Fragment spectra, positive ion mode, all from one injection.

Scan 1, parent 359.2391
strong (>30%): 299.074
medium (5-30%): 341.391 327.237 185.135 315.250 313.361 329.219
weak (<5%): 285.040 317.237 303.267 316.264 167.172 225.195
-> Likely siloxane background ion. A better scan would help confirm this. Estimated probability 0.93. RT = 11.8 min

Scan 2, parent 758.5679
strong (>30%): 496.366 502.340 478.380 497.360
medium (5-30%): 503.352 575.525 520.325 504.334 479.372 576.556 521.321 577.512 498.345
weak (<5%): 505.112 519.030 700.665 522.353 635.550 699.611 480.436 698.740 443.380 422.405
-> Best ion formula, uncertain: C42H81NO8P+. RT = 11.8 min

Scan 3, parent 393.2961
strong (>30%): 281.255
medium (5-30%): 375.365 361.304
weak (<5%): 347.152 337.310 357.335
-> Best ion formula, uncertain: C22H42NaO4+. Another ion of the same compound would help confirm this. Much of the strong signal is not assigned to this ion. RT = 11.8 min

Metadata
Acquired on: LTQ Orbitrap Velos (Thermo Scientific)
Run type: pooled QC
Data set: MetaboLights MTBLS146 - GNPS Pregnancy-Induced Metabolic Phenotype Variations in Maternal Plasma
Repository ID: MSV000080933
